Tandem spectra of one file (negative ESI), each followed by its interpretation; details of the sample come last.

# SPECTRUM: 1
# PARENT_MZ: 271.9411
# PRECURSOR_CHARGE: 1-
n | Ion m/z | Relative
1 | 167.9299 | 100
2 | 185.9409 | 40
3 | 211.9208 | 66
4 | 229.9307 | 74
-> Likely inorganic or metal-containing ion. Confidence 0.80. Elutes at 732 s. Energy setting: 40.

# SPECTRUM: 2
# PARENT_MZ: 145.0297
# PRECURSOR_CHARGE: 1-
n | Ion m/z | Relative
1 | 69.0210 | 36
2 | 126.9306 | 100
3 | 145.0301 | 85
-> The ion is C9H5O2-. This scan alone may not settle the call. Elutes at 728 s. Energy setting: 40.

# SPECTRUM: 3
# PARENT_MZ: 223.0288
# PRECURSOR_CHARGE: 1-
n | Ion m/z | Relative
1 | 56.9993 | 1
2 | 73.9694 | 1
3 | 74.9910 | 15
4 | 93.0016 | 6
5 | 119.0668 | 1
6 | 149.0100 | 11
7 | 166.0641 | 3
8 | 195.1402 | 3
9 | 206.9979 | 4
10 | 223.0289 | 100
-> Candidate ion formulas, none certain: C7H11O6S-, score 0.86. If right, neutral C7H12O6S, [M-H]-. If C7H11O6S-: fragment formulas: 206.9979 C6H7O6S-, 149.0100 C4H5O6-, 93.0016 C2H5O2S-, 74.9910 C2H3OS-, 56.9993 C2HO2-. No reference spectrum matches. The spectrum may be mixed. Elutes at 730 s. Energy setting: 40.

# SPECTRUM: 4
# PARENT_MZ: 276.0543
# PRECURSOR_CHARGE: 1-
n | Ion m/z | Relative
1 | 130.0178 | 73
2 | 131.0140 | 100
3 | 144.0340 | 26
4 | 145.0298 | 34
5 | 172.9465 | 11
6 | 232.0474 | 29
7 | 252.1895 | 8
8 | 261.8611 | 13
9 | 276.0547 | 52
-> Candidate ion formulas, none certain: C13H11ClN3O2-, score 0.11. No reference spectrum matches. Elutes at 725 s. Energy setting: 40.

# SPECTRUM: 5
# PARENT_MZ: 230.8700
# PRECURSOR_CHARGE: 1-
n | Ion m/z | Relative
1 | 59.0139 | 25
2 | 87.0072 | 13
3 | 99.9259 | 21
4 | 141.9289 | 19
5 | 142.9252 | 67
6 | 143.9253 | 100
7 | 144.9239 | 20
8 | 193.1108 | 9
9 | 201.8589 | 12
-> Likely inorganic or metal-containing ion. Confidence 0.80. The spectrum may be mixed. Elutes at 729 s. Energy setting: 40.

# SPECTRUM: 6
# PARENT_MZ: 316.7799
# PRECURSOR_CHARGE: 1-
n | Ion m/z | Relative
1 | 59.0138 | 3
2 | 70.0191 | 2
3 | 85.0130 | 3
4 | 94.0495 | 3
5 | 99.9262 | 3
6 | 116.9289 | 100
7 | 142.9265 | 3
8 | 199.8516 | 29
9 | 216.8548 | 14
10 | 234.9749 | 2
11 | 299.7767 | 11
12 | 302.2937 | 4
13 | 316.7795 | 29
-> Likely inorganic or metal-containing ion. Confidence 0.80. Elutes at 729 s. Energy setting: 40.

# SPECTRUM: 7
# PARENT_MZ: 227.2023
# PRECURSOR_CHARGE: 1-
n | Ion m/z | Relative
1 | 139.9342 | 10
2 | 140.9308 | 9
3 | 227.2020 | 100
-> The ion is C14H27O2-. Elutes at 731 s. Energy setting: 40.

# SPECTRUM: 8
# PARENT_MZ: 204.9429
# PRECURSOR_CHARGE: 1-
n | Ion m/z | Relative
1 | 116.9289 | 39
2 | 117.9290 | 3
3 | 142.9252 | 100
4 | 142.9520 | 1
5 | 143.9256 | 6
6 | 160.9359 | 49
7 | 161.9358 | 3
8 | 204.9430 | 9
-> Likely inorganic or metal-containing ion. Confidence 0.80. Elutes at 732 s. Energy setting: 40.

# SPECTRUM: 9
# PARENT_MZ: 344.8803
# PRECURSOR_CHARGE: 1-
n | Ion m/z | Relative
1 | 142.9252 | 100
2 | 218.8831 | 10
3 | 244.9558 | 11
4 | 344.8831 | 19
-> Likely inorganic or metal-containing ion. This scan alone may not settle the call. Confidence 0.78. Elutes at 737 s. Energy setting: 40.

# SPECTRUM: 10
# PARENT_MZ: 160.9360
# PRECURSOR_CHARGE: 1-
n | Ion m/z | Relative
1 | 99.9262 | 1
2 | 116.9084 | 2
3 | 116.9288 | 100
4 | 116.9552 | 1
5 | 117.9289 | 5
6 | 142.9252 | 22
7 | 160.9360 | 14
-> Likely inorganic or metal-containing ion. Confidence 0.80. Elutes at 728 s. Energy setting: 40.

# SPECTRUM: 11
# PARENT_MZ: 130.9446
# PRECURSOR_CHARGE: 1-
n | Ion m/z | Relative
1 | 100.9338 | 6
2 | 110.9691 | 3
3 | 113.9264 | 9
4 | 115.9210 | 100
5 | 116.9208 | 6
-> Likely inorganic or metal-containing ion. Confidence 0.80. Elutes at 729 s. Energy setting: 40.

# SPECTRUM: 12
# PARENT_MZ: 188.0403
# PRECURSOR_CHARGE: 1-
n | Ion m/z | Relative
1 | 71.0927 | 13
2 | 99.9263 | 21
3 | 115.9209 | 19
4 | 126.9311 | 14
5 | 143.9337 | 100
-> Likely inorganic or metal-containing ion. This scan alone may not settle the call. Confidence 0.78. Elutes at 725 s. Energy setting: 40.

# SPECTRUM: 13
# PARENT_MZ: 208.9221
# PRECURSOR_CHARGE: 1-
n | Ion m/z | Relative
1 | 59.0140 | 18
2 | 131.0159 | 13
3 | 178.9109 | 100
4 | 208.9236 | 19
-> Likely inorganic or metal-containing ion. This scan alone may not settle the call. Confidence 0.78. The spectrum may be mixed. Elutes at 728 s. Energy setting: 40.

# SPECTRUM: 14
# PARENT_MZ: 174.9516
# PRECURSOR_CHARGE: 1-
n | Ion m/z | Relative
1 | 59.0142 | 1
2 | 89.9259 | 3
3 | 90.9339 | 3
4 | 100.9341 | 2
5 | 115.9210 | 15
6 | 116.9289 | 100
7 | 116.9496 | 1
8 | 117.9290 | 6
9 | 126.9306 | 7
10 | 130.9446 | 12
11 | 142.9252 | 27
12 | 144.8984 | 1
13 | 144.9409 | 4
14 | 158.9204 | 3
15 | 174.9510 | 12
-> Likely inorganic or metal-containing ion. Confidence 0.80. Elutes at 735 s. Energy setting: 40.

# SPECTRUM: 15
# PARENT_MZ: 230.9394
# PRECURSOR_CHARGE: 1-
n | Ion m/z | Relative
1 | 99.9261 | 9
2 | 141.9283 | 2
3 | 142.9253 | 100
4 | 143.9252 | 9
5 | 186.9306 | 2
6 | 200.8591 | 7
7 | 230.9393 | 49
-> Likely inorganic or metal-containing ion. Confidence 0.80. The spectrum may be mixed. Elutes at 732 s. Energy setting: 40.

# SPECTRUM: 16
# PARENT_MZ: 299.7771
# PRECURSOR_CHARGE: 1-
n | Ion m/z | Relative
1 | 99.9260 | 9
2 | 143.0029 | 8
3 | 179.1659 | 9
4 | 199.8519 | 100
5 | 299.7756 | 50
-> Likely inorganic or metal-containing ion. Confidence 0.65. Elutes at 733 s. Energy setting: 40.

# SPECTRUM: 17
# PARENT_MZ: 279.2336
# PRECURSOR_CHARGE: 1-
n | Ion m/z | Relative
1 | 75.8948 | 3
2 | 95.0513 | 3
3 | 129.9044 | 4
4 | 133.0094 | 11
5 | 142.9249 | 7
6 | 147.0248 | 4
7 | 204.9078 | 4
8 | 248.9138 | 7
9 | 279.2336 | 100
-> The ion is C18H31O2-. Elutes at 734 s. Energy setting: 40.

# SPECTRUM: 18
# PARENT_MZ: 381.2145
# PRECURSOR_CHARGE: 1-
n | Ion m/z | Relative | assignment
1 | 53.0087 | 2 | 
2 | 59.0140 | 100 | C2H3O2-
3 | 76.9702 | 4 | 
4 | 94.9812 | 3 | 
5 | 101.1319 | 3 | 
6 | 175.0790 | 2 | 
7 | 302.3055 | 3 | 
8 | 303.1806 | 3 | 
9 | 321.1938 | 10 | C15H29O7- (loss of C2H4O2)
10 | 333.8300 | 3 | 
-> Best ion formula, uncertain: C17H33O9-. This scan alone may not settle the call. Confidence 0.76. Elutes at 729 s. Energy setting: 40.

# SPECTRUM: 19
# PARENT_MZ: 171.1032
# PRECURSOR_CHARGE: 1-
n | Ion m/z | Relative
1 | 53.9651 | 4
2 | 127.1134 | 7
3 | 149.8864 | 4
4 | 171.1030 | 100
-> The ion is C9H15O3-. Elutes at 732 s. Energy setting: 40.

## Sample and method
Instrument: Thermo Q Exactive HF hybrid Orbitrap
Preparation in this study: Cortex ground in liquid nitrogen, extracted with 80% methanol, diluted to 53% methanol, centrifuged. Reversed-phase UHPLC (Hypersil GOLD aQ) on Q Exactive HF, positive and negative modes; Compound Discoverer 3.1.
This injection: run type: pooled QC; material: Brain cortex; chromatography: Reversed phase; Thermo Hypersil GOLD aQ (100 x 2.1mm,1.9um)
Dataset: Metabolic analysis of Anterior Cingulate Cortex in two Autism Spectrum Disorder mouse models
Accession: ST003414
